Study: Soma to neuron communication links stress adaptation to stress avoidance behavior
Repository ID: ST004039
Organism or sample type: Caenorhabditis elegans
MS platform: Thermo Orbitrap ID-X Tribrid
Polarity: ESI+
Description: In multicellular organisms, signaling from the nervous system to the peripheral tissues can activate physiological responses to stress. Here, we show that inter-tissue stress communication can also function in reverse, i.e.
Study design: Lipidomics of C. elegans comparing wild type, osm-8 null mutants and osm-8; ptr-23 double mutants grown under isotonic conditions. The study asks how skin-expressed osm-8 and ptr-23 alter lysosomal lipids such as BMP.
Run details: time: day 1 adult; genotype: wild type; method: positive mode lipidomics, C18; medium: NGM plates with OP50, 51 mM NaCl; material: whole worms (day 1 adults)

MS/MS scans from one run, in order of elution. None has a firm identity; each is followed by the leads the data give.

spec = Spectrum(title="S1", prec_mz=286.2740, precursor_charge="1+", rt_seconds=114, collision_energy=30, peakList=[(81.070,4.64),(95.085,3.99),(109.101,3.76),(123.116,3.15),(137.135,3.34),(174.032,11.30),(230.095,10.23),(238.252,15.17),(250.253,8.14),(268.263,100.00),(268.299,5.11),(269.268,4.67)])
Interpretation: Ion C17H36NO2+, likely [M+H]+ of C17H35NO2; structure open. Likely class: Organooxygen compounds. Confidence 0.96.

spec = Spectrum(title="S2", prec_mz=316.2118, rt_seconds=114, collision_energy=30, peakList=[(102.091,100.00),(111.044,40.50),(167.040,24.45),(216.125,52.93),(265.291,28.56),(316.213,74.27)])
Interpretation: Fragment formulas: 111.044 C6H7O2+, 102.091 C5H12NO+. Ion formula probably C16H30NO5+. Confidence 0.53. The spectrum may be mixed.
Chance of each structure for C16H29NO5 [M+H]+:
- 26% COC(=O)CCC(=O)OCCN1C(C)(C)CC(O)CC1(C)C
- 74% other

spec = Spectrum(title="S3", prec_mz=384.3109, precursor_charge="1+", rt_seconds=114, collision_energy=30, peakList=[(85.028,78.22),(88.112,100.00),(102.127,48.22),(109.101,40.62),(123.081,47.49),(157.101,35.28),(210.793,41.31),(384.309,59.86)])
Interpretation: Ion formula probably C22H42NO4+. This scan alone may not settle the call. Confidence 0.87. The spectrum may be mixed.

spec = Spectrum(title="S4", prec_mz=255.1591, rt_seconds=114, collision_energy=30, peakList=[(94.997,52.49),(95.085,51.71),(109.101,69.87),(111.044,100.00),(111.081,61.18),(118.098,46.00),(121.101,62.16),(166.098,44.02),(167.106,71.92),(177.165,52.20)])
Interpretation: Ion formula probably C14H23O4+. Confidence 0.65. The spectrum may be mixed.
Chance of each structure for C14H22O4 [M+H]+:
- 8% [2-oxo-3-(2-oxobutyl)cyclohexyl] butanoate, CCCC(=O)OC1CCCC(CC(=O)CC)C1=O
- 4% CCOC(=O)C(C)=C1CC(COC(C)=O)C1(C)C
- 88% other

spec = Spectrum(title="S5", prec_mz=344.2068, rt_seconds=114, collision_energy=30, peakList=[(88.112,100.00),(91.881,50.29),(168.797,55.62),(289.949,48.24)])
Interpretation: Ion formula probably C17H30NO6+. This ion alone may not settle the call. Some main peaks are unassigned, so the spectrum may be mixed. The spectrum may be mixed.

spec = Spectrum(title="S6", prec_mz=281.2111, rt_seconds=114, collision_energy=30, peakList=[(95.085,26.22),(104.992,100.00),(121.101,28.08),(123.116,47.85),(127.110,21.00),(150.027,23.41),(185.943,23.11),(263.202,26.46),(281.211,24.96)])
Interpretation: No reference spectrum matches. No confident formula. Low-mass fragments fit 123.116 C9H15+, 121.101 C9H13+, 95.085 C7H11+. The spectrum may be mixed.

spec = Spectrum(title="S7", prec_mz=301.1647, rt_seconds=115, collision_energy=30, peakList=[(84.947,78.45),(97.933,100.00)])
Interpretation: Ion formula probably C15H25O6+. This scan alone may not settle the call. The spectrum may be mixed.

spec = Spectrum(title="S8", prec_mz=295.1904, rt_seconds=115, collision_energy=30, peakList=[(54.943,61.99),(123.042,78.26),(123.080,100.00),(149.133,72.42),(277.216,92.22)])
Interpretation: Ion formula C17H27O4+; adduct and structure open. This scan alone may not settle the call. The spectrum may be mixed.

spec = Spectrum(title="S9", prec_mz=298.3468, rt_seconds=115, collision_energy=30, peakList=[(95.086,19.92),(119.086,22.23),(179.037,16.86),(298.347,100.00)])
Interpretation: Ion formula C20H44N+; adduct and structure open. The spectrum may be mixed.

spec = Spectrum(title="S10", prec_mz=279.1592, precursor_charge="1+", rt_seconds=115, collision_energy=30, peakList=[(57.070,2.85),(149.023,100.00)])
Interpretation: Tentatively Dibutyl phthalate, CCCCOC(=O)c1ccccc1C(=O)OCCCC or a related isomer (C16H22O4, [M+H]+). Likely class: Benzene and substituted derivatives. Confidence 0.55.
Chance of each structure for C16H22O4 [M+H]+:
- 55% Dibutyl phthalate, CCCCOC(=O)c1ccccc1C(=O)OCCCC
- 11% Diisobutyl phthalate, CC(C)COC(=O)c1ccccc1C(=O)OCC(C)C
- 34% other

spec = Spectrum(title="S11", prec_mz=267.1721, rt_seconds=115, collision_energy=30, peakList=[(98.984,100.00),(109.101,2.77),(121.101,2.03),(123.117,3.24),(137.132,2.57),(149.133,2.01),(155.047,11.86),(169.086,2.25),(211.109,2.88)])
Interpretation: Assigned ions: 155.047 C4H12O4P+, 98.984 H4O4P+. [M+H]+ of C12H27O4P, probably Tributyl phosphate, CCCCOP(=O)(OCCCC)OCCCC. Likely class: Organic phosphoric acids and derivatives. Confidence 0.89. The spectrum may be mixed.
Chance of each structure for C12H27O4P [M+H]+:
- 89% Tributyl phosphate, CCCCOP(=O)(OCCCC)OCCCC
- 11% other

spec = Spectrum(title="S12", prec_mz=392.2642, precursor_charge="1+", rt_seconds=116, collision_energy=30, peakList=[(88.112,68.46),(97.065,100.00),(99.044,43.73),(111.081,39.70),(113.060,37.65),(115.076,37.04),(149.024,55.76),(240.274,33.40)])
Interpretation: Fragment formulas: 149.024 C8H5O3+, 113.060 C6H9O2+, 111.081 C7H11O+, 99.044 C5H7O2+, 97.065 C6H9O+, 88.112 C5H14N+. Ion formula probably C19H38NO7+. Confidence 0.61. The spectrum may be mixed.

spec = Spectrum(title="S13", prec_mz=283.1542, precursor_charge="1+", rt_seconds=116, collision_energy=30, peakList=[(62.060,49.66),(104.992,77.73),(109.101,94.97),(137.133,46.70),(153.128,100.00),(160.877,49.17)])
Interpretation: Ion formula probably C15H23O5+. This scan alone may not settle the call. Confidence 0.81. The spectrum may be mixed.

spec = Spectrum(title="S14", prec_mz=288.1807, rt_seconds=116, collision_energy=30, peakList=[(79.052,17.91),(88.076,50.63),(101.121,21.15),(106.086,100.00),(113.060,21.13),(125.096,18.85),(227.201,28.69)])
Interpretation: Ion formula C14H26NO5+; adduct and structure open. This scan alone may not settle the call. Confidence 0.96. The spectrum may be mixed.

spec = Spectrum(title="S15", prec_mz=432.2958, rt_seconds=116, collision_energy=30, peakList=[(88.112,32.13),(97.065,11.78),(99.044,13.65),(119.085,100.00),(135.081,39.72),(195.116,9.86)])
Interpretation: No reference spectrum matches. No confident formula. Low-mass fragments fit 119.085 C9H11+, 99.044 C5H7O2+, 97.065 C6H9O+, 88.112 C5H14N+. The spectrum may be mixed.
